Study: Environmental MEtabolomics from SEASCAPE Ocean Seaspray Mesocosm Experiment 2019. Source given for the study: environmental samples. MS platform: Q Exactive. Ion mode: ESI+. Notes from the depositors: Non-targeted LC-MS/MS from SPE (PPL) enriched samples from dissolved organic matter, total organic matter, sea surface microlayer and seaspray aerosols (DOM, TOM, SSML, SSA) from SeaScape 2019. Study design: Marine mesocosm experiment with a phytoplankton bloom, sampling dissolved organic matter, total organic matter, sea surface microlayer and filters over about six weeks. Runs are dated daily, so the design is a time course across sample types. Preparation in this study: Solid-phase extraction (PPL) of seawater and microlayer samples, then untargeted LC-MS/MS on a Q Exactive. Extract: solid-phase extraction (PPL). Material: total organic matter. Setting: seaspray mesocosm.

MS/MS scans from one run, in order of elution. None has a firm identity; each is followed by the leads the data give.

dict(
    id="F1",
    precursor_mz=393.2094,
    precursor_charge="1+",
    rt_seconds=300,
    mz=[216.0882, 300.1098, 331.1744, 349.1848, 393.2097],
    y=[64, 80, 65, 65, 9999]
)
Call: Ion formula probably C16H34NaO9+.

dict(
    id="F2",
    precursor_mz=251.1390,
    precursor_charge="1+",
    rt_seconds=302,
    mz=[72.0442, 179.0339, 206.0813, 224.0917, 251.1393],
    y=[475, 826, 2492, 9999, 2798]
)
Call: Probably not a sample metabolite as such: calcium adduct ion, CaC7H23N4O3+.

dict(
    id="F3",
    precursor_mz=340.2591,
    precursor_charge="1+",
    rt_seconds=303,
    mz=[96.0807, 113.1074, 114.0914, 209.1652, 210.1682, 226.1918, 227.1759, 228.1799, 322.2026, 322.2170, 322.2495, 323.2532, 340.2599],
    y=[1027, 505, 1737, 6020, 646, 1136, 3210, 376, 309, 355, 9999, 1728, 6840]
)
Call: Likely O=C1CCCCCNC(=O)CCCCCNC(=O)CCCCCN1 (C18H33N3O3, [M+H]+). Class: Lactams.
Ranked candidates for C18H33N3O3 [M+H]+: O=C1CCCCCNC(=O)CCCCCNC(=O)CCCCCN1 0.75; not listed 0.25
Peak assignments: 96.0807 = C6H10N+; 113.1074 = C6H13N2+; 114.0914 = C6H12NO+; 209.1652 = C12H21N2O+ (C6H13NO2 lost); 226.1918 = C12H24N3O+ (C6H10O2 lost); 227.1759 = C12H23N2O2+ (C6H11NO lost); 322.2495 = C18H32N3O2+ (H2O lost); 340.2599 = precursor

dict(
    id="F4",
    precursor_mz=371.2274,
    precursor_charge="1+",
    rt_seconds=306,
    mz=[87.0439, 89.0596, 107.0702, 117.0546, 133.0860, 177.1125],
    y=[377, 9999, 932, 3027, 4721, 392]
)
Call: Likely Octaethylene glycol, OCCOCCOCCOCCOCCOCCOCCOCCO (C16H34O9, [M+H]+). Class: Organooxygen compounds.
Ranked candidates for C16H34O9 [M+H]+: Octaethylene glycol, OCCOCCOCCOCCOCCOCCOCCOCCO 0.76; not listed 0.24
Peak assignments: 89.0596 = C4H9O2+; 107.0702 = C4H11O3+; 117.0546 = C5H9O3+; 133.0860 = C6H13O3+

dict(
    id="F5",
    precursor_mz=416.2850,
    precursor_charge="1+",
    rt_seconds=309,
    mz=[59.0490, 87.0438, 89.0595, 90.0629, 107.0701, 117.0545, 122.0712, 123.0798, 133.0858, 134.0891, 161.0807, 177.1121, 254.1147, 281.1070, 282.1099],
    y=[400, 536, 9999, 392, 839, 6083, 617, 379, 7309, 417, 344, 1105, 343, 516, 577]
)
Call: Ion C18H42NO9+, likely [M+NH4]+ of C18H38O9; structure open.
Ranked candidates for C18H38O9 [M+NH4]+: OCCOCCOCCOCCCCOCCOCCOCCOCCO 0.07; OCCOCCOCCOCCCOCCCOCCOCCOCCO 0.03; not listed 0.90
Peak assignments: 87.0438 = C4H7O2+; 89.0595 = C4H9O2+; 107.0701 = C4H11O3+; 117.0545 = C5H9O3+; 133.0858 = C6H13O3+; 177.1121 = C8H17O4+

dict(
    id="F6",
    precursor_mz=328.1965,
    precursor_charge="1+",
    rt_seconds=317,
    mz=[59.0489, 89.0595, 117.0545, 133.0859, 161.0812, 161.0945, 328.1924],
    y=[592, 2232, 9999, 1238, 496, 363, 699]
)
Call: Ion formula probably C13H30NO8+. Another ion of the same compound would help confirm this.
Peak assignments: 59.0489 = C3H7O+; 89.0595 = C4H9O2+; 117.0545 = C5H9O3+; 133.0859 = C6H13O3+ (C7H17NO5 lost); 161.0812 = C7H13O4+ (C6H17NO4 lost)

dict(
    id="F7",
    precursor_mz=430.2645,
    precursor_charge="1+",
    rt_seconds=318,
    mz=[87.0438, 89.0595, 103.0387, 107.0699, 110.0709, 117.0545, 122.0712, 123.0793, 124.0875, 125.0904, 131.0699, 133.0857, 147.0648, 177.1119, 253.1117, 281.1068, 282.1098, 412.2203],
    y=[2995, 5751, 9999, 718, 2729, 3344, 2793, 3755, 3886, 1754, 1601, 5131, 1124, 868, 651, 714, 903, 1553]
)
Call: [M+NH4]+ of C18H36O10; best candidate, uncertain: CCOC(=O)COCCOCCOCCOCCOCCOCCOCCO.
Ranked candidates for C18H36O10 [M+NH4]+: CCOC(=O)COCCOCCOCCOCCOCCOCCOCCO 0.62; COC(=O)CCOCCOCCOCCOCCOCCOCCOCCO 0.05; not listed 0.33
Peak assignments: 87.0438 = C4H7O2+; 89.0595 = C4H9O2+; 103.0387 = C4H7O3+; 107.0699 = C4H11O3+; 117.0545 = C5H9O3+; 131.0699 = C6H11O3+; 133.0857 = C6H13O3+; 147.0648 = C6H11O4+; 177.1119 = C8H17O4+

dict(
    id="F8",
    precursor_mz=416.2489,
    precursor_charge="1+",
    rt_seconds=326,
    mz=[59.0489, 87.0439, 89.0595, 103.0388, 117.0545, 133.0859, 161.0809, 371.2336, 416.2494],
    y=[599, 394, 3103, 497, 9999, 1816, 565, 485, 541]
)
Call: Likely COC(=O)COCCOCCOCCOCCOCCOCCOCCO (C17H34O10, [M+NH4]+). Class: Carboxylic acids and derivatives.
Ranked candidates for C17H34O10 [M+NH4]+: COC(=O)COCCOCCOCCOCCOCCOCCOCCO 0.70; O=C(O)CCOCCOCCOCCOCCOCCOCCOCCO 0.04; not listed 0.26
Peak assignments: 59.0489 = C3H7O+; 89.0595 = C4H9O2+; 103.0388 = C4H7O3+; 117.0545 = C5H9O3+; 133.0859 = C6H13O3+; 161.0809 = C7H13O4+; 416.2494 = precursor

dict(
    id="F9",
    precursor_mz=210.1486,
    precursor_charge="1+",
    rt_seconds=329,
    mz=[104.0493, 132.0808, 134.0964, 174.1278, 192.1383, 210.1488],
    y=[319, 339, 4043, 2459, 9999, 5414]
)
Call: Likely 1-[N-(2-hydroxypropyl)anilino]propan-2-ol, CC(O)CN(CC(C)O)c1ccccc1 (C12H19NO2, [M+H]+).
Ranked candidates for C12H19NO2 [M+H]+: 1-[N-(2-hydroxypropyl)anilino]propan-2-ol, CC(O)CN(CC(C)O)c1ccccc1 0.71; 1-[2-(2-hydroxypropylamino)phenyl]propan-2-ol, CC(O)CNc1ccccc1CC(C)O 0.04; not listed 0.25
Peak assignments: 134.0964 = C9H12N+ (C3H8O2 lost); 174.1278 = C12H16N+ (2 H2O lost); 192.1383 = C12H18NO+ (H2O lost); 210.1488 = precursor

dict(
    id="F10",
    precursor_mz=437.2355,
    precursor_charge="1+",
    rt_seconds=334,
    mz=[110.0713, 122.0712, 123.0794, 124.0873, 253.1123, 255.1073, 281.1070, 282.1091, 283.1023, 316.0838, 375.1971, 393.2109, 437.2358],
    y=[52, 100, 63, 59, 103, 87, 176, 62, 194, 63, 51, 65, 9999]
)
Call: Ion formula probably C18H38NaO10+. This scan alone may not settle the call.

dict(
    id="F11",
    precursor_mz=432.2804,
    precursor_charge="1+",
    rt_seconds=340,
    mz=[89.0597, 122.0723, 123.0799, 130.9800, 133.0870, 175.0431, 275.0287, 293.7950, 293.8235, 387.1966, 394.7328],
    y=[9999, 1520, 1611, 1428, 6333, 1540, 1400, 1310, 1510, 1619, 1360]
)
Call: Ion formula probably C18H42NO10+.

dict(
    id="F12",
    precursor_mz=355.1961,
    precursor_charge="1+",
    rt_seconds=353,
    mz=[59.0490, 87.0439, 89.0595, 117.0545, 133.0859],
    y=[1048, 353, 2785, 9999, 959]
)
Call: [M+H]+ of C15H30O9; best candidate, uncertain: COC(=O)COCCOCCOCCOCCOCCOCCO.
Ranked candidates for C15H30O9 [M+H]+: COC(=O)COCCOCCOCCOCCOCCOCCO 0.62; not listed 0.38
Peak assignments: 59.0490 = C3H7O+; 89.0595 = C4H9O2+; 117.0545 = C5H9O3+; 133.0859 = C6H13O3+

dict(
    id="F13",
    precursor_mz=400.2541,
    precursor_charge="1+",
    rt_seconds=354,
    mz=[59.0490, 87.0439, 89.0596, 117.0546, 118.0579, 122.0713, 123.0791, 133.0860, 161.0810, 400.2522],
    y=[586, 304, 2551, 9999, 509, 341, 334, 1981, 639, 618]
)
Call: Ion C17H38NO9+, likely [M+NH4]+ of C17H34O9; structure open.
Ranked candidates for C17H34O9 [M+NH4]+: CCOCCOCCOCCOCCOCCOCCOCC(=O)OC 0.50; CCOC(=O)CCOCCOCCOCCOCCOCCOCCO 0.14; not listed 0.36
Peak assignments: 59.0490 = C3H7O+; 89.0596 = C4H9O2+; 117.0546 = C5H9O3+; 133.0860 = C6H13O3+; 161.0810 = C7H13O4+; 400.2522 = precursor

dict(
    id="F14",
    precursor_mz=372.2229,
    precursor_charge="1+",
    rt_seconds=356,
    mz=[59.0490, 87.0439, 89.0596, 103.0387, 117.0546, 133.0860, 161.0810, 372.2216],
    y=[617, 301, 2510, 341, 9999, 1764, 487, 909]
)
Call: Likely COC(=O)COCCOCCOCCOCCOCCOCCO (C15H30O9, [M+NH4]+). Class: Carboxylic acids and derivatives.
Ranked candidates for C15H30O9 [M+NH4]+: COC(=O)COCCOCCOCCOCCOCCOCCO 0.73; O=C(O)CCOCCOCCOCCOCCOCCOCCO 0.05; not listed 0.22
Peak assignments: 59.0490 = C3H7O+; 89.0596 = C4H9O2+; 117.0546 = C5H9O3+; 133.0860 = C6H13O3+; 161.0810 = C7H13O4+; 372.2216 = precursor

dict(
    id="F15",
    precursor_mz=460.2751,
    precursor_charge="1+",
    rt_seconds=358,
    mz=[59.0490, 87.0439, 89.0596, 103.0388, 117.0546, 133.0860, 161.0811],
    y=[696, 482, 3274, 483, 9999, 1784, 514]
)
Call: Likely COC(=O)COCCOCCOCCOCCOCCOCCOCCOCCO (C19H38O11, [M+NH4]+). Class: Carboxylic acids and derivatives.
Ranked candidates for C19H38O11 [M+NH4]+: COC(=O)COCCOCCOCCOCCOCCOCCOCCOCCO 0.73; O=C(O)CCOCCOCCOCCOCCOCCOCCOCCOCCO 0.05; not listed 0.22
Peak assignments: 59.0490 = C3H7O+; 87.0439 = C4H7O2+; 89.0596 = C4H9O2+; 103.0388 = C4H7O3+; 117.0546 = C5H9O3+; 133.0860 = C6H13O3+; 161.0811 = C7H13O4+

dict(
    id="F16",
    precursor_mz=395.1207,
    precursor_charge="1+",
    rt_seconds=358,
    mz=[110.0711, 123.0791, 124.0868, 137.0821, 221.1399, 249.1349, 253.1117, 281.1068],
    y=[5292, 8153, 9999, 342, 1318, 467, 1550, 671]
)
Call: Tentative formulas, best first: C17H23N4O3S2+ (score 0.62, explains 100%). The first would be C17H22N4O3S2 as [M+H]+. If C17H23N4O3S2+: main product ions: 281.1068 C12H17N4O2S+, 253.1117 C11H17N4OS+, 249.1349 C12H17N4O2+, 124.0868 C6H10N3+, 110.0711 C5H8N3+.

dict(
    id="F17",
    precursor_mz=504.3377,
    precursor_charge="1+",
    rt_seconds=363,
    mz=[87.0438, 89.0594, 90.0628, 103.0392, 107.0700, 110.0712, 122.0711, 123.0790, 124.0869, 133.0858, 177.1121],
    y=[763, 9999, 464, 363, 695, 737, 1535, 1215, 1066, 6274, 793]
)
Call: Ion C22H50NO11+, likely [M+NH4]+ of C22H46O11; structure open. Class: Organooxygen compounds.
Ranked candidates for C22H46O11 [M+NH4]+: CCOCCOCCOCCOCCOCCOCCOCCOCCOCCOCCO 0.10; OCCOCCOCCOCCOCCCCOCCOCCOCCOCCOCCO 0.07; not listed 0.83
Peak assignments: 87.0438 = C4H7O2+; 89.0594 = C4H9O2+; 107.0700 = C4H11O3+; 133.0858 = C6H13O3+; 177.1121 = C8H17O4+

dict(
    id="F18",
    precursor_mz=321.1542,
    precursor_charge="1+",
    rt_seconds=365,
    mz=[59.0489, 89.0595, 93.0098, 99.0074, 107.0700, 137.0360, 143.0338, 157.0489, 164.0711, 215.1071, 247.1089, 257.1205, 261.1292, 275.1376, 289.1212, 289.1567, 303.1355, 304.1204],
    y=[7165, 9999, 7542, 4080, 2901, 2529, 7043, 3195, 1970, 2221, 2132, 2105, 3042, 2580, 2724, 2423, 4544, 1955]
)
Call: By mass alone: 143.0338 C6H7O4+, 107.0700 C4H11O3+, 99.0074 C4H3O3+, 89.0595 C4H9O2+, 59.0489 C3H7O+. Commonly read as 89.0595 (polyethylene glycol unit), though other structures fit.

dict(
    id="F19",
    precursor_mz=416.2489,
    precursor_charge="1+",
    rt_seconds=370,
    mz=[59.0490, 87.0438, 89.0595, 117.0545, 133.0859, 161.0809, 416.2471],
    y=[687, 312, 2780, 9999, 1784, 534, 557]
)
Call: Likely COC(=O)COCCOCCOCCOCCOCCOCCOCCO (C17H34O10, [M+NH4]+).
Ranked candidates for C17H34O10 [M+NH4]+: COC(=O)COCCOCCOCCOCCOCCOCCOCCO 0.70; O=C(O)CCOCCOCCOCCOCCOCCOCCOCCO 0.04; not listed 0.26
Peak assignments: 59.0490 = C3H7O+; 89.0595 = C4H9O2+; 117.0545 = C5H9O3+; 133.0859 = C6H13O3+; 161.0809 = C7H13O4+; 416.2471 = precursor

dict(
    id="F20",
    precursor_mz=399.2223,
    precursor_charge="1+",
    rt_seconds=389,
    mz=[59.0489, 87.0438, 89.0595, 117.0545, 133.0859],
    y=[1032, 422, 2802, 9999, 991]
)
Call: [M+H]+ of C17H34O10; best candidate, uncertain: COC(=O)COCCOCCOCCOCCOCCOCCOCCO. Class: Carboxylic acids and derivatives.
Ranked candidates for C17H34O10 [M+H]+: COC(=O)COCCOCCOCCOCCOCCOCCOCCO 0.60; O=C(O)CCOCCOCCOCCOCCOCCOCCOCCO 0.05; not listed 0.35
Peak assignments: 59.0489 = C3H7O+; 87.0438 = C4H7O2+; 89.0595 = C4H9O2+; 117.0545 = C5H9O3+; 133.0859 = C6H13O3+

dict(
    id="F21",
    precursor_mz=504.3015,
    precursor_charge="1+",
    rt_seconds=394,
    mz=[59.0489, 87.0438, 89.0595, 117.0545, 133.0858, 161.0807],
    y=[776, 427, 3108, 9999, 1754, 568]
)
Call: Likely COC(=O)COCCOCCOCCOCCOCCOCCOCCOCCOCCO (C21H42O12, [M+NH4]+). Class: Carboxylic acids and derivatives.
Ranked candidates for C21H42O12 [M+NH4]+: COC(=O)COCCOCCOCCOCCOCCOCCOCCOCCOCCO 0.79; not listed 0.21
Peak assignments: 59.0489 = C3H7O+; 87.0438 = C4H7O2+; 89.0595 = C4H9O2+; 117.0545 = C5H9O3+; 133.0858 = C6H13O3+; 161.0807 = C7H13O4+

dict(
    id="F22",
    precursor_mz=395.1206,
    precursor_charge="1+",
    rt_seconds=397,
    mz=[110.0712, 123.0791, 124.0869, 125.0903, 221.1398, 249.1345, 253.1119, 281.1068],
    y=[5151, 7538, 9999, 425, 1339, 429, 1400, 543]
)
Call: By mass alone: 124.0869 C6H10N3+, 110.0712 C5H8N3+. Commonly read as 110.0712 (histidine immonium), though other structures fit. Tentative formulas, best first: C17H23N4O3S2+ (score 0.47, explains 93%).

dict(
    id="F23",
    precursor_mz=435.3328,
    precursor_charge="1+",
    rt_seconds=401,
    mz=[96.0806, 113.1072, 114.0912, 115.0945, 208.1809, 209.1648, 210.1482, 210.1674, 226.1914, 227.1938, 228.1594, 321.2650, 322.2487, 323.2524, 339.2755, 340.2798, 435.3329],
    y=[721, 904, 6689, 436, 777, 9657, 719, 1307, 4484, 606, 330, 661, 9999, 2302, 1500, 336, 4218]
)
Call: Ion formula probably C24H43N4O3+.
Peak assignments: 96.0806 = C6H10N+; 113.1072 = C6H13N2+; 114.0912 = C6H12NO+; 208.1809 = C12H22N3+; 209.1648 = C12H21N2O+; 210.1482 = C12H20NO2+; 226.1914 = C12H24N3O+; 321.2650 = C18H33N4O+ (C6H10O2 lost); 322.2487 = C18H32N3O2+ (C6H11NO lost); 339.2755 = C18H35N4O2+ (C6H8O lost); 435.3329 = precursor

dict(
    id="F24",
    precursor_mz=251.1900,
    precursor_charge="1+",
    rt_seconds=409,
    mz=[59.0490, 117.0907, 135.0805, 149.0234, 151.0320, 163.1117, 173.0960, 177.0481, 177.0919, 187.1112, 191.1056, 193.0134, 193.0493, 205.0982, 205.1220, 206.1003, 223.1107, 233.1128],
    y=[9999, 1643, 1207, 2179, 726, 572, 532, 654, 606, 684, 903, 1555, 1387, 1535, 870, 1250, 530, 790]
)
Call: By mass alone: 59.0490 C3H7O+.

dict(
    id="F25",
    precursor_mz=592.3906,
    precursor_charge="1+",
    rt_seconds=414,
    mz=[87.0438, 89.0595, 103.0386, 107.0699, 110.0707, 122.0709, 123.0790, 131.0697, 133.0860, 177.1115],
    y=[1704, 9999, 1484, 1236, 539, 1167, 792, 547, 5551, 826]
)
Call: Ion C26H58NO13+, likely [M+NH4]+ of C26H54O13; structure open.
Ranked candidates for C26H54O13 [M+NH4]+: CCOCCOCCOCCOCCOCCOCCOCCOCCOCCOCCOCCOCCO 0.16; OCCOCCOCCOCCOCCOCCCCOCCOCCOCCOCCOCCOCCO 0.09; not listed 0.75
Peak assignments: 87.0438 = C4H7O2+; 89.0595 = C4H9O2+; 103.0386 = C4H7O3+; 107.0699 = C4H11O3+; 131.0697 = C6H11O3+; 133.0860 = C6H13O3+; 177.1115 = C8H17O4+
